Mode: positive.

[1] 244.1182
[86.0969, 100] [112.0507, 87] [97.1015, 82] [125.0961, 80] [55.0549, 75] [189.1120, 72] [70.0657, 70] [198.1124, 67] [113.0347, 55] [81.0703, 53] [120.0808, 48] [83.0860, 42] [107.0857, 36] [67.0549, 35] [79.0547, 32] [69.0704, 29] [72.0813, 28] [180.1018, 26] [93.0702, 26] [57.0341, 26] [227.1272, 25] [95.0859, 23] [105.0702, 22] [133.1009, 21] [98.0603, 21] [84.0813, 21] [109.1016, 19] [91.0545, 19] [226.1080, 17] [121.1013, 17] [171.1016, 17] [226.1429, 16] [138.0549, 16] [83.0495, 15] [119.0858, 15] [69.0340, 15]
Losses from the precursor: H2O to 226.1080, CH2O2 to 198.1124, CH2O2 + H2O to 180.1018, C6H10O4 to 98.0603. Best ion formula, uncertain: C11H18NO5+. It comes off at 2.4 min.

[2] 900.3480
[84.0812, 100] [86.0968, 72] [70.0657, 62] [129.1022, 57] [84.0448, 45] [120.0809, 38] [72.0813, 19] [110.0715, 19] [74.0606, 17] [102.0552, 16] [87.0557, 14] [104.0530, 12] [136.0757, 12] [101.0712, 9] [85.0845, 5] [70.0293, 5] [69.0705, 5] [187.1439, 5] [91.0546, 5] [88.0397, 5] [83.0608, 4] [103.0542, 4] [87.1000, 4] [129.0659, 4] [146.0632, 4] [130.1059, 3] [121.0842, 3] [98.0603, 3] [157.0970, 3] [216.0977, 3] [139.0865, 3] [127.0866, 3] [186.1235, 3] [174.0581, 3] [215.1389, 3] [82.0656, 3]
Fragments with one fitting formula: 120.0809 C8H10N+, 110.0715 C5H8N3+, 86.0968 C5H12N+, 84.0812 C5H10N+, 84.0448 C4H6NO+, 74.0606 C3H8NO+, 72.0813 C4H10N+, 70.0657 C4H8N+. Commonly read as 120.0809 (phenylalanine immonium), 110.0715 (histidine immonium), 86.0968 (leucine or isoleucine immonium), though other structures fit. No formula scored well. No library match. It comes off at 2.4 min.

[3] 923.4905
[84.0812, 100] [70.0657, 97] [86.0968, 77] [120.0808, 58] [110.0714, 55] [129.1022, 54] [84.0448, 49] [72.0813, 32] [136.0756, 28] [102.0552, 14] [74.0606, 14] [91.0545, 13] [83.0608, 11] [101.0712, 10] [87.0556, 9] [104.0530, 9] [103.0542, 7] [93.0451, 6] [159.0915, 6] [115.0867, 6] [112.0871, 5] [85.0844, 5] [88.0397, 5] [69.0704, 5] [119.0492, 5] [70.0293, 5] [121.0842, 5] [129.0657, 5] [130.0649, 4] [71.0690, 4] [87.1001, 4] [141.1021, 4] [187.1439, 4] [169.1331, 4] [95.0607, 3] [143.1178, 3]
Fragments with one fitting formula: 120.0808 C8H10N+, 110.0714 C5H8N3+, 102.0552 C4H8NO2+, 86.0968 C5H12N+, 84.0812 C5H10N+, 84.0448 C4H6NO+, 72.0813 C4H10N+, 70.0657 C4H8N+. Commonly read as 120.0808 (phenylalanine immonium), 110.0714 (histidine immonium), 86.0968 (leucine or isoleucine immonium), though other structures fit. No formula scored well. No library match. It comes off at 2.4 min.

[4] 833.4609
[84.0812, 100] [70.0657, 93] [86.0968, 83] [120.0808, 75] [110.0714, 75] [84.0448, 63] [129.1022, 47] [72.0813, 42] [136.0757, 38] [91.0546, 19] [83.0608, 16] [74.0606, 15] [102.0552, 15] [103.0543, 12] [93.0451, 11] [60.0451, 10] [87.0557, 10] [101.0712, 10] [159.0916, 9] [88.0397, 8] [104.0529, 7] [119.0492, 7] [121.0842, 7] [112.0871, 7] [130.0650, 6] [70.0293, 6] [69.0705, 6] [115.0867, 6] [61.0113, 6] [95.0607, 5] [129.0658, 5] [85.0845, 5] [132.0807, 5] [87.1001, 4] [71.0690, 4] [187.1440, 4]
Fragments with one fitting formula: 120.0808 C8H10N+, 110.0714 C5H8N3+, 91.0546 C7H7+, 86.0968 C5H12N+, 84.0812 C5H10N+, 84.0448 C4H6NO+, 72.0813 C4H10N+, 70.0657 C4H8N+. Commonly read as 120.0808 (phenylalanine immonium), 110.0714 (histidine immonium), 91.0546 (benzyl or tropylium), though other structures fit. No formula scored well. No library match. It comes off at 2.4 min.

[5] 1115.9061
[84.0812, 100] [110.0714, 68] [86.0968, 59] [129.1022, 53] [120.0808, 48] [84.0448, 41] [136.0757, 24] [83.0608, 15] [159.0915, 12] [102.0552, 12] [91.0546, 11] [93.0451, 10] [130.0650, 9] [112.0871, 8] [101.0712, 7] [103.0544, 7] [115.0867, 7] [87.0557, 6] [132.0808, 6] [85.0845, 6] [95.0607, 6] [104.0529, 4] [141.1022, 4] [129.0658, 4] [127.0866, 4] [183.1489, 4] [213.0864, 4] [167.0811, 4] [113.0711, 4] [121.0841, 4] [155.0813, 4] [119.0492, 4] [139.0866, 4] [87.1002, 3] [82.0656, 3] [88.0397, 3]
Fragments with one fitting formula: 159.0915 C10H11N2+, 120.0808 C8H10N+, 110.0714 C5H8N3+, 102.0552 C4H8NO2+, 86.0968 C5H12N+, 84.0812 C5H10N+, 84.0448 C4H6NO+, 83.0608 C4H7N2+. Commonly read as 120.0808 (phenylalanine immonium), 110.0714 (histidine immonium), 86.0968 (leucine or isoleucine immonium), though other structures fit. No formula scored well. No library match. It comes off at 2.4 min.

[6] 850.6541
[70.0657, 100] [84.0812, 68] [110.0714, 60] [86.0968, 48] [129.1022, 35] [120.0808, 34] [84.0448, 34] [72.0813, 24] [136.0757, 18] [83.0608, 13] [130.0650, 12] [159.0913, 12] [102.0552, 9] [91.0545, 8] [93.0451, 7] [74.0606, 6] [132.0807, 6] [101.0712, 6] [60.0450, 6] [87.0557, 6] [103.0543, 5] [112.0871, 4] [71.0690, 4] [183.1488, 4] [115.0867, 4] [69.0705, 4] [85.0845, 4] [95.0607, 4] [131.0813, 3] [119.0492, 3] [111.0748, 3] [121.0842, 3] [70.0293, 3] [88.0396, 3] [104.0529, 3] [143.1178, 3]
Fragments with one fitting formula: 120.0808 C8H10N+, 110.0714 C5H8N3+, 86.0968 C5H12N+, 84.0812 C5H10N+, 84.0448 C4H6NO+, 83.0608 C4H7N2+, 72.0813 C4H10N+, 70.0657 C4H8N+. Commonly read as 120.0808 (phenylalanine immonium), 110.0714 (histidine immonium), 86.0968 (leucine or isoleucine immonium), though other structures fit. No formula scored well. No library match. It comes off at 2.5 min.

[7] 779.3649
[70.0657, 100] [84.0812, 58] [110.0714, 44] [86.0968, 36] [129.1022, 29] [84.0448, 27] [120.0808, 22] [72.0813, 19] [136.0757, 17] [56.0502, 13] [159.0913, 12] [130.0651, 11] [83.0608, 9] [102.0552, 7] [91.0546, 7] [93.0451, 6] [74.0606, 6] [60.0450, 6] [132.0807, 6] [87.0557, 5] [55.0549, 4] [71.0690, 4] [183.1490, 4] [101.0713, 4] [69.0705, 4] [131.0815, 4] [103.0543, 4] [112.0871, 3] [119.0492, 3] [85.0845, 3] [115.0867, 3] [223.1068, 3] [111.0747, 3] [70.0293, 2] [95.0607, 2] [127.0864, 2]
Fragments with one fitting formula: 120.0808 C8H10N+, 110.0714 C5H8N3+, 86.0968 C5H12N+, 84.0812 C5H10N+, 84.0448 C4H6NO+, 72.0813 C4H10N+, 70.0657 C4H8N+, 56.0502 C3H6N+. Commonly read as 120.0808 (phenylalanine immonium), 110.0714 (histidine immonium), 86.0968 (leucine or isoleucine immonium), though other structures fit. No formula scored well. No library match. It comes off at 2.5 min.

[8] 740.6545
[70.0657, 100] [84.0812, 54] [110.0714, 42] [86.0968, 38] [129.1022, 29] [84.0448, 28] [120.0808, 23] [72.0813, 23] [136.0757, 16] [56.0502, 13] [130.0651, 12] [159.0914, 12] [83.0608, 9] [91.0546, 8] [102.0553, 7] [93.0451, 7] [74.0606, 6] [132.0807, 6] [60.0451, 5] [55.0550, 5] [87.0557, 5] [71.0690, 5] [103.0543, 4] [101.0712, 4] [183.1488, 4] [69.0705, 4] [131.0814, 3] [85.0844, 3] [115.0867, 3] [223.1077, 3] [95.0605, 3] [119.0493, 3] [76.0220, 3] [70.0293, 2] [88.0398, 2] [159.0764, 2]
Fragments with one fitting formula: 120.0808 C8H10N+, 110.0714 C5H8N3+, 86.0968 C5H12N+, 84.0812 C5H10N+, 84.0448 C4H6NO+, 72.0813 C4H10N+, 70.0657 C4H8N+, 56.0502 C3H6N+. Commonly read as 120.0808 (phenylalanine immonium), 110.0714 (histidine immonium), 86.0968 (leucine or isoleucine immonium), though other structures fit. No formula scored well. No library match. It comes off at 2.5 min.

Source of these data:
Organism or sample type: Mus musculus
Acquired on: Q Exactive Plus
Material: liver
Health: acute Chagas disease
Time: 17 days after infection
Strain: C3H/HeJ
Treatment: infected, benznidazole
Method: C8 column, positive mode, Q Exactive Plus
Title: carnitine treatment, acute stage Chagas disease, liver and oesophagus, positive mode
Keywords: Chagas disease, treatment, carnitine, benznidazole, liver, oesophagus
